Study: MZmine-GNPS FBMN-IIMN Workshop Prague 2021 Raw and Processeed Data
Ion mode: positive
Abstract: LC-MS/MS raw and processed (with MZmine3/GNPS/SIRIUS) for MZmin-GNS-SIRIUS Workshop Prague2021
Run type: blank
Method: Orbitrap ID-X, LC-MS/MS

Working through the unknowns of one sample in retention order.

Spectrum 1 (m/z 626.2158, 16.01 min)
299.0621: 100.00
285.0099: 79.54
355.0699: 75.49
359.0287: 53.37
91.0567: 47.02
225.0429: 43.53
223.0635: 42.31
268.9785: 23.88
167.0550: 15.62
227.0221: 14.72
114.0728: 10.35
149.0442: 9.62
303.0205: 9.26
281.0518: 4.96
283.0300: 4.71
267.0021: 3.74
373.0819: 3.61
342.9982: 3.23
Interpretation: Likely siloxane background ion.

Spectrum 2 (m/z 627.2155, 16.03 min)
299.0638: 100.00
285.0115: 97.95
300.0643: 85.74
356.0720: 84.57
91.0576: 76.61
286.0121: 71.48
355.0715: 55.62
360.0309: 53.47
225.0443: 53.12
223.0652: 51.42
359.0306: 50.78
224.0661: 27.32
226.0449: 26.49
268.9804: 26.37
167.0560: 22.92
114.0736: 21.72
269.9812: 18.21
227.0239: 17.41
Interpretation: Likely siloxane background ion.

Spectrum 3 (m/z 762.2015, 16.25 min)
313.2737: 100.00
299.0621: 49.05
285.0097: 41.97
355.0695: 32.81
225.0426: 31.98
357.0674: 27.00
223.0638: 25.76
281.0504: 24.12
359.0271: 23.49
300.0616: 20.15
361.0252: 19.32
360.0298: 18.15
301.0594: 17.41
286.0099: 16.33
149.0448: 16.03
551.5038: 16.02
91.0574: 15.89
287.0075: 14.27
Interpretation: No confident formula. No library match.

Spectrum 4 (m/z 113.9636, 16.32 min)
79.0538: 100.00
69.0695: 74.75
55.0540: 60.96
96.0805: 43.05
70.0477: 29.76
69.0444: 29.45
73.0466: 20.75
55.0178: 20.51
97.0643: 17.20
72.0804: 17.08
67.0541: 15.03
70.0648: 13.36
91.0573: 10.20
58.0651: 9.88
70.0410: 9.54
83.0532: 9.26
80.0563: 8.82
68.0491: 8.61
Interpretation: No confident formula. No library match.

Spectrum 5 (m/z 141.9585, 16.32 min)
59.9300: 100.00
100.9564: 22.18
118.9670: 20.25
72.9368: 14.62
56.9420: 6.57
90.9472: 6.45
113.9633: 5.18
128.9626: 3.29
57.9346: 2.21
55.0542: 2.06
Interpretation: Likely inorganic or metal-containing ion.

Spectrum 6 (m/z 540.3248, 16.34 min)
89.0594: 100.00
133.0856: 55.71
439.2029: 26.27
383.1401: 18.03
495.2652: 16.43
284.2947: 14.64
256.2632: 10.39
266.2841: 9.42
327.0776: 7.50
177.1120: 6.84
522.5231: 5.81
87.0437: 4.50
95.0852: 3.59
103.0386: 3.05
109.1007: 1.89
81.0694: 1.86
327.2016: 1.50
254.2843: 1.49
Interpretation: Precursor loses C2H7N to 495.2652. No confident formula. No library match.

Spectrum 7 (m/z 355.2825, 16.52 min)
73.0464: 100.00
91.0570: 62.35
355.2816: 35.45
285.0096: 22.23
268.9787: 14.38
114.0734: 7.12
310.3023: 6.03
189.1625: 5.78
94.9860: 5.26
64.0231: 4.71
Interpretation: Likely siloxane background ion.

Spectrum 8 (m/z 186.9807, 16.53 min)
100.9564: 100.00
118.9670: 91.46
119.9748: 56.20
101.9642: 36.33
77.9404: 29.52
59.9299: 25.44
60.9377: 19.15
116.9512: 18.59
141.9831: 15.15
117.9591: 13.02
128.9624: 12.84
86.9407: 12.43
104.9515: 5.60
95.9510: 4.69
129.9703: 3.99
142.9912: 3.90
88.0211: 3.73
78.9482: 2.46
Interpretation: Likely inorganic or metal-containing ion.

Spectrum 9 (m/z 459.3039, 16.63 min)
291.1144: 100.00 [C16H20O3P+]
235.0518: 72.36 [C12H12O3P+]
347.1764: 60.84 [C20H28O3P+]
191.2063: 3.36
88.9781: 3.03
135.1725: 2.71
Interpretation: C28H44O3P+; most likely C28H43O3P as [M+H]+. No structure assigned. Class: Benzene and substituted derivatives.
Chance of each structure for C28H43O3P [M+H]+: bis(2,4-ditert-butylphenyl) hydrogen phosphite, CC(C)(C)c1ccc(OP(O)Oc2ccc(C(C)(C)C)cc2C(C)(C)C)c(C(C)(C)C)c1 0.49 | bis(3,5-ditert-butylphenyl) hydrogen phosphite, CC(C)(C)c1cc(OP(O)Oc2cc(C(C)(C)C)cc(C(C)(C)C)c2)cc(C(C)(C)C)c1 0.03 | bis(3,4-ditert-butylphenyl) hydrogen phosphite, CC(C)(C)c1ccc(OP(O)Oc2ccc(C(C)(C)C)c(C(C)(C)C)c2)cc1C(C)(C)C 0.03 | none of these 0.45

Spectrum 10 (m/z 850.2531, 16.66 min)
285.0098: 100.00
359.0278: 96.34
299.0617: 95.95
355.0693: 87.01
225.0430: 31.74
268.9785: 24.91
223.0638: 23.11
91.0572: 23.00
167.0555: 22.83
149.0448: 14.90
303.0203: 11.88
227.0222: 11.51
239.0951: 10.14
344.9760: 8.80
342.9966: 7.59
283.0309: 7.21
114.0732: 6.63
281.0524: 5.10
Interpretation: Likely siloxane background ion.

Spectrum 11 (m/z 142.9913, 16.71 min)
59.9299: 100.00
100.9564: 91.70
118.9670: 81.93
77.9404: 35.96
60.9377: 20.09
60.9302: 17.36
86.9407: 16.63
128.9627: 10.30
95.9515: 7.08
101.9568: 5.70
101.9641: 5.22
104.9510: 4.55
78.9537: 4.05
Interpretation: Likely inorganic or metal-containing ion.

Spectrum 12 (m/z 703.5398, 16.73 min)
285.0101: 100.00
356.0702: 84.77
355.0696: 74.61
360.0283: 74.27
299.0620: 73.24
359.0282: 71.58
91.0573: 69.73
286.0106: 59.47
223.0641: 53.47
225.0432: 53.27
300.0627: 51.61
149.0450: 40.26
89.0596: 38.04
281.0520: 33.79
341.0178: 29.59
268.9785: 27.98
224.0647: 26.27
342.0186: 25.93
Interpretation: No confident formula. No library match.

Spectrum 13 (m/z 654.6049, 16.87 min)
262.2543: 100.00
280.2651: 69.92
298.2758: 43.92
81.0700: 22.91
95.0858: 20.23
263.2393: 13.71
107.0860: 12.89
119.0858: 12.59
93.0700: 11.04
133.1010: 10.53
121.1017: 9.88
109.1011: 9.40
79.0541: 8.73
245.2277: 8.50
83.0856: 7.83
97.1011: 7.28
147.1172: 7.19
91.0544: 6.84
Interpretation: Composition C40H80NO5+; not identified further.

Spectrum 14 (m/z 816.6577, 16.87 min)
262.2527: 100.00 [C18H32N+]
280.2636: 89.79 [C18H34NO+]
298.2741: 47.34 [C18H36NO2+]
636.5920: 29.83 [C40H78NO4+]
618.5815: 24.46 [C40H76NO3+]
263.2367: 15.75 [C18H31O+]
245.2258: 11.69 [C18H29+]
95.0854: 10.07 [C7H11+]
133.1008: 9.87 [C10H13+]
250.2524: 9.85 [C17H32N+]
356.3535: 9.16
109.1010: 9.03 [C8H13+]
280.2962: 7.84
123.1168: 6.63 [C9H15+]
119.0854: 6.23 [C9H11+]
93.0694: 6.05 [C7H9+]
121.1006: 5.83 [C9H13+]
268.2643: 5.74
Interpretation: Likely the lipid HexCer 40:1;O4 (C46H89NO10, [M+H]+).

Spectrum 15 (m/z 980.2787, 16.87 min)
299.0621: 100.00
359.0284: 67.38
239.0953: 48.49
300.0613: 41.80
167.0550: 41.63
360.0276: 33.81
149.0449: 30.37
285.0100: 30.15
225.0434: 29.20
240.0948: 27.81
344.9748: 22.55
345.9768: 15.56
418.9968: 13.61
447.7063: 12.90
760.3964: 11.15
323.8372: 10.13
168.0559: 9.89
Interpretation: Likely siloxane background ion.

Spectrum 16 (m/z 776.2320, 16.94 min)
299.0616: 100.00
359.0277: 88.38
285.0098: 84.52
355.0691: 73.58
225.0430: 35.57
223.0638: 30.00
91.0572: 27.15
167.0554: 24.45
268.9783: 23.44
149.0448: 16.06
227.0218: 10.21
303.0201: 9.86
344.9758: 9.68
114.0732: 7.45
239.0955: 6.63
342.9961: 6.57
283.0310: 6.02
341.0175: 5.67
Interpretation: Likely siloxane background ion.

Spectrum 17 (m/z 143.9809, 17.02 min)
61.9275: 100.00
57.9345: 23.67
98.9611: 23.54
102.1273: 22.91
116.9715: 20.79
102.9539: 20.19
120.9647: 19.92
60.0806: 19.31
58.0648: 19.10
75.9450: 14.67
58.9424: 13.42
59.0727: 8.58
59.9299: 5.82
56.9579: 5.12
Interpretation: Likely inorganic or metal-containing ion.

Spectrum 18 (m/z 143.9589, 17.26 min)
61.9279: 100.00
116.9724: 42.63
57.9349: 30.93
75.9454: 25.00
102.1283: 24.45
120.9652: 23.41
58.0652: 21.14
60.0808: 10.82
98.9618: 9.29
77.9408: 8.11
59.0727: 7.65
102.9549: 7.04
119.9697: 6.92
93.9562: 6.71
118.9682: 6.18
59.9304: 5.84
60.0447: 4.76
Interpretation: Likely inorganic or metal-containing ion.

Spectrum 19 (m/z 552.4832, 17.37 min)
89.0593: 100.00
133.0858: 31.20
85.1006: 13.11 [C6H13+]
130.0253: 5.55
212.8432: 5.20
95.8616: 5.17
Interpretation: Tentatively CCCCCCCCCCCCCCCCCCOCCOCCOCCOCCOCCOCCO or a related isomer (C30H62O7, [M+NH4]+). Class: Organooxygen compounds.
Chance of each structure for C30H62O7 [M+NH4]+: CCCCCCCCCCCCCCCCCCOCCOCCOCCOCCOCCOCCO 0.53 | none of these 0.47

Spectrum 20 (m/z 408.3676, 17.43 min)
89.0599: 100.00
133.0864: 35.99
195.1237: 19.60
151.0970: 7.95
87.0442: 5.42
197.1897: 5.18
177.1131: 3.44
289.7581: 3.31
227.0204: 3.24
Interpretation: No confident formula. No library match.

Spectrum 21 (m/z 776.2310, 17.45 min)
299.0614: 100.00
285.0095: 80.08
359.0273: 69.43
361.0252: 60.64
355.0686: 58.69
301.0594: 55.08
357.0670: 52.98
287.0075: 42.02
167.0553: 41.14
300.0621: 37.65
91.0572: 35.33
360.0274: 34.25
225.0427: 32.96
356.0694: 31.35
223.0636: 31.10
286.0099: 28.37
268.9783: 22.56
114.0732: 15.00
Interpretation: Likely siloxane background ion. This scan alone may not settle the call.

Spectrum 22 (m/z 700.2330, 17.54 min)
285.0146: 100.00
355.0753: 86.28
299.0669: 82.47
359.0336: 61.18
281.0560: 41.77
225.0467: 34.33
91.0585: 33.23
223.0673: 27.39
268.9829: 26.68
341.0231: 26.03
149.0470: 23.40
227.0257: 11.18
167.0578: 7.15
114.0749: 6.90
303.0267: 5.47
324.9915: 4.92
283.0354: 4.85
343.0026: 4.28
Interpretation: Formula candidates: C35H40FNO11P+ (score 0.81, explains 91%). The first would be C35H39FNO11P as [M+H]+. Under C35H40FNO11P+: main product ions: 285.0146 C11H10O7P+, 283.0354 C12H12O6P+, 281.0560 C13H14O5P+, 268.9829 C10H6O7P+. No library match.

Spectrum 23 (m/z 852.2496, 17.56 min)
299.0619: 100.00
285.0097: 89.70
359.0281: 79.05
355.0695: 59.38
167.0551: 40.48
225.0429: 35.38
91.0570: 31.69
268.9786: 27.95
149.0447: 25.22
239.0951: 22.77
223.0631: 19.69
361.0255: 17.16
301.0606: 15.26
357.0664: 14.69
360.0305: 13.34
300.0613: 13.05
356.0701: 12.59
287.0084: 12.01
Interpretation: Likely siloxane background ion.

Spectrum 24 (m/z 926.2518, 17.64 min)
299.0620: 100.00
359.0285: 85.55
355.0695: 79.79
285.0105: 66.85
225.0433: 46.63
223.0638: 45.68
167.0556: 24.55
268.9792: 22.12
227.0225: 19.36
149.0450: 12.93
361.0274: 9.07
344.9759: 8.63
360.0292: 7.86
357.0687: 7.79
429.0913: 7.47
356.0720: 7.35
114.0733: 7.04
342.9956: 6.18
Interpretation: Likely siloxane background ion.

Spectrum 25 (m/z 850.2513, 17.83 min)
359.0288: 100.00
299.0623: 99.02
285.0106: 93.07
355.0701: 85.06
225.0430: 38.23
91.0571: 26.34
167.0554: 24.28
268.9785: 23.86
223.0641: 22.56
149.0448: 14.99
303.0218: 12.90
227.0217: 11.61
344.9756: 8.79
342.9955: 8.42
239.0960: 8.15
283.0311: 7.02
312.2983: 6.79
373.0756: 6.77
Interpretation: Likely siloxane background ion.
